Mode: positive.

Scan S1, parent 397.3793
strong (>30%): 81.070 [C6H9+] 95.086 [C7H11+] 109.101 [C8H13+] 335.295 352.322 [C22H42NO2+ (loss of C2H7N)]
medium (5-30%): 57.070 [C4H9+] 67.055 [C5H7+] 69.070 [C5H9+] 71.086 [C5H11+] 80.948 83.086 [C6H11+] 97.101 [C7H13+] 107.086 [C8H11+] 111.117 [C8H15+] 123.117 [C9H15+] 127.112 [C8H15O+] 135.117 [C10H15+] 137.133 [C10H17+] 141.127 [C9H17O+] 149.132 [C11H17+] 161.133 [C12H17+] 175.016 231.078 287.141 317.285 336.298 353.323
weak (<5%): 151.149 [C11H19+]
Call: Tentative composition C24H49N2O2+. This ion alone may not settle the call. (p = 0.58). Observed at 5.1 min.

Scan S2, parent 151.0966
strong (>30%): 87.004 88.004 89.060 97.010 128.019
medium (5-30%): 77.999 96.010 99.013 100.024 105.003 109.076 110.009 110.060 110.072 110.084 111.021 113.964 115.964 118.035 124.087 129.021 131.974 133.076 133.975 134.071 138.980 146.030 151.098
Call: Ion formula C6H15O4+; adduct and structure open. Some main peaks are unassigned, so the spectrum may be mixed. Observed at 5.2 min.

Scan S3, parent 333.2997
strong (>30%): 89.060 151.097 [C6H15O4+ (loss of C13H26)]
medium (5-30%): 57.070 [C4H9+] 71.086 [C5H11+] 73.029 [C3H5O2+] 91.054 [C7H7+] 107.071 [C4H11O3+] 133.086 240.270
weak (<5%): 58.066 67.055 80.948 81.070 83.086 85.101 90.063 92.058 93.070 95.086 99.081 107.085 145.102
Call: Tentatively 2-[2-(2-tridecoxyethoxy)ethoxy]ethanol, CCCCCCCCCCCCCOCCOCCOCCO or a related isomer (C19H40O4, [M+H]+). Class: Organooxygen compounds. (p = 0.60). Observed at 5.2 min.
Structure candidates for C19H40O4 [M+H]+, most likely first: 2-[2-(2-tridecoxyethoxy)ethoxy]ethanol, CCCCCCCCCCCCCOCCOCCOCCO 0.60 | 2-[2-[2-(11-methyldodecoxy)ethoxy]ethoxy]ethanol, CC(C)CCCCCCCCCCOCCOCCOCCO 0.04 | not listed 0.36

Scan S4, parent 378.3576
strong (>30%): 89.060 133.086 151.096 [C6H15O4+] 195.123
medium (5-30%): 57.070 [C4H9+] 71.086 [C5H11+] 80.948 81.070 [C6H9+] 82.945 95.086 [C7H11+] 107.085 [C8H11+] 123.117 [C9H15+] 137.059 145.156 155.946 179.143 [C12H19O+ (loss of C9H29NO3)] 186.784 281.971 305.246 319.265 347.260 358.740
weak (<5%): 50.953 69.070 [C5H9+] 134.089 138.969 162.967 224.198
Call: Tentative composition C21H48NO4+. (p = 0.58). Observed at 5.2 min.
Structure candidates for C21H44O4 [M+NH4]+, most likely first: 2-[2-(2-pentadecoxyethoxy)ethoxy]ethanol, CCCCCCCCCCCCCCCOCCOCCOCCO 0.14 | not listed 0.86

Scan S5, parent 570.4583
strong (>30%): 89.060 [C4H9O2+] 133.086 [C6H13O3+]
medium (5-30%): 57.070 [C4H9+] 71.086 [C5H11+] 73.065 [C4H9O+] 80.948 85.101 [C6H13+] 87.044 [C4H7O2+] 117.091 [C6H13O2+] 177.113 [C8H17O4+] 271.263 [C17H35O2+] 371.228 [C16H35O9+ (loss of C13H29N)]
weak (<5%): 59.050 69.070 73.029 82.945 97.101 99.117 100.112 107.071 111.117 113.133 221.139 239.150 315.288 327.773 447.349 553.430 [C29H61O9+ (loss of NH3)]
Call: Tentatively CCCCCCCCCCCCCOCCOCCOCCOCCOCCOCCOCCOCCO or a related isomer (C29H60O9, [M+NH4]+). Class: Organooxygen compounds. (p = 0.52). Observed at 5.2 min.
Structure candidates for C29H60O9 [M+NH4]+, most likely first: CCCCCCCCCCCCCOCCOCCOCCOCCOCCOCCOCCOCCO 0.41 | CC(C)CCCCCCCCCCOCCOCCOCCOCCOCCOCCOCCOCCO 0.10 | not listed 0.49

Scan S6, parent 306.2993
strong (>30%): 89.060 107.070 [C4H11O3+ (loss of C13H29N)]
medium (5-30%): 69.070 [C5H9+] 80.948
weak (<5%): 55.055 57.070 [C4H9+] 67.055 71.086 81.070 [C6H9+] 83.086 85.101 91.054 93.070 95.086 108.074 109.101 [C8H13+ (loss of C9H27NO3)] 121.101 123.117 149.133 153.128 163.112 289.254
Call: Tentative composition C17H40NO3+. (p = 0.64). Observed at 5.2 min.

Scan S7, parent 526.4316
strong (>30%): 89.060 133.086
medium (5-30%): 57.070 [C4H9+] 71.086 [C5H11+] 85.101 [C6H13+] 177.112 327.201 [C14H31O8+ (loss of C13H29N)] 509.405 [C27H57O8+ (loss of NH3)]
weak (<5%): 69.070 73.029 73.065 80.948 83.086 87.044 [C4H7O2+] 97.102 99.117 107.070 111.117 117.091 125.133 134.089 183.211 187.108 221.138 239.149 271.264 315.290 447.347
Call: Tentatively CCCCCCCCCCCCCOCCOCCOCCOCCOCCOCCOCCO or a related isomer (C27H56O8, [M+NH4]+). Class: Organooxygen compounds. (p = 0.70). Observed at 5.2 min.
Structure candidates for C27H56O8 [M+NH4]+, most likely first: CCCCCCCCCCCCCOCCOCCOCCOCCOCCOCCOCCO 0.70 | CC(C)CCCCCCCCCCOCCOCCOCCOCCOCCOCCOCCO 0.04 | not listed 0.26

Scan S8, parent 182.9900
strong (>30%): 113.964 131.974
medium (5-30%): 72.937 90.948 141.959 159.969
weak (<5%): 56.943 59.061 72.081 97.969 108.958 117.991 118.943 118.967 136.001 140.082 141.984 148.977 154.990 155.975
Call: Reads as inorganic or metal-containing ion. (p = 0.80). Observed at 5.2 min.

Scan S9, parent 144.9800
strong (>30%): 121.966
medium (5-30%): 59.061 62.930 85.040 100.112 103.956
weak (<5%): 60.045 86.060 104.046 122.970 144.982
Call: Reads as inorganic or metal-containing ion. This scan alone may not settle the call. (p = 0.63). Observed at 5.2 min.

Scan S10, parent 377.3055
strong (>30%): 89.060 123.081 [C8H11O+] 179.143 [C12H19O+ (loss of C12H22O2)] 377.306 [C24H41O3+ (precursor)]
medium (5-30%): 57.070 [C4H9+] 71.086 [C5H11+] 80.948 81.070 [C6H9+] 85.101 [C6H13+] 95.086 [C7H11+] 133.086 195.123 321.243 [C20H33O3+ (loss of C4H8)] 359.294 [C24H39O2+ (loss of H2O)]
weak (<5%): 55.055 [C4H7+] 67.055 [C5H7+] 69.070 [C5H9+] 82.945 83.086 [C6H11+] 93.070 [C7H9+] 97.102 [C7H13+] 107.086 [C8H11+] 109.065 [C7H9O+] 109.101 [C8H13+] 119.086 [C9H11+] 121.102 [C9H13+] 147.117 177.113
Call: Tentative composition C24H41O3+. (p = 0.52). Observed at 5.2 min.
Structure candidates for C24H40O3 [M+H]+, most likely first: CCCCCc1oc(C=CCCCCCCCCCCC(=O)O)c(C)c1C (in silico) 0.20 | not listed 0.80

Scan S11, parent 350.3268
strong (>30%): 89.060 151.097 [C6H15O4+ (loss of C13H29N)]
medium (5-30%): 57.070 [C4H9+] 71.086 [C5H11+] 85.101 [C6H13+] 107.070 [C4H11O3+] 133.086 333.300 [C19H41O4+ (loss of NH3)]
weak (<5%): 69.070 73.029 73.065 80.948 81.070 83.086 90.063 95.086 97.101 111.117 152.100 271.264
Call: Tentatively 2-[2-(2-tridecoxyethoxy)ethoxy]ethanol, CCCCCCCCCCCCCOCCOCCOCCO or a related isomer (C19H40O4, [M+NH4]+). Class: Organooxygen compounds. (p = 0.58). Observed at 5.2 min.
Structure candidates for C19H40O4 [M+NH4]+, most likely first: 2-[2-(2-tridecoxyethoxy)ethoxy]ethanol, CCCCCCCCCCCCCOCCOCCOCCO 0.58 | 2-[2-[2-(11-methyldodecoxy)ethoxy]ethoxy]ethanol, CC(C)CCCCCCCCCCOCCOCCOCCO 0.07 | not listed 0.35

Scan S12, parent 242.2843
strong (>30%): 57.070 [C4H9+ (loss of C12H27N)] 242.284 [C16H36N+ (precursor)]
medium (5-30%): 71.086 [C5H11+ (loss of C11H25N)] 85.101 [C6H13+ (loss of C10H23N)] 184.889
weak (<5%): 60.045 67.977 82.945 100.112 [C6H14N+ (loss of C10H22)] 102.091 131.974 164.215 177.979
Call: Ion formula C16H36N+; adduct and structure open. Class: Organonitrogen compounds. This scan alone may not settle the call. (p = 0.97). Observed at 5.2 min.

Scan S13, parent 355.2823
strong (>30%): 355.283 [C19H40NaO4+ (precursor)]
medium (5-30%): 69.070 [C5H9+] 80.948 81.070 [C6H9+] 83.086 [C6H11+] 95.086 [C7H11+] 97.101 [C7H13+] 109.102 [C8H13+] 308.901 338.342
weak (<5%): 55.055 [C4H7+] 57.070 [C4H9+] 71.086 [C5H11+] 82.945 89.060 90.055 103.075 [C5H11O2+] 111.117 [C8H15+] 113.096 [C7H13O+] 121.101 [C9H13+] 123.117 [C9H15+] 135.117 [C10H15+] 149.133 [C11H17+] 184.045 276.872 309.901 321.316 331.917
Call: Tentative composition C19H40NaO4+. This scan alone may not settle the call. (p = 0.75). Observed at 5.2 min.

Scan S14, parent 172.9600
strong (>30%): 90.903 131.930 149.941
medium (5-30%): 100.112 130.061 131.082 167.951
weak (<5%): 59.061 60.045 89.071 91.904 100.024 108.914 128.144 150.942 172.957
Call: Reads as inorganic or metal-containing ion. (p = 0.80). Observed at 5.2 min.

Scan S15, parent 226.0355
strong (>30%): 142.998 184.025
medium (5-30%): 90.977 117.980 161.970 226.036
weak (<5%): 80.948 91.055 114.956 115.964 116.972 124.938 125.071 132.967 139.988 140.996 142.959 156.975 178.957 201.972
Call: Reads as inorganic or metal-containing ion. This scan alone may not settle the call. (p = 0.78). Observed at 5.3 min.

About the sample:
Source given for the study: environmental samples
Instrument: Q Exactive
Preparation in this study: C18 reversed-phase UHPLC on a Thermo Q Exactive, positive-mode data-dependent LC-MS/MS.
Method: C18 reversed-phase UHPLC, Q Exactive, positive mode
Title: EMP 500 Metabolomics
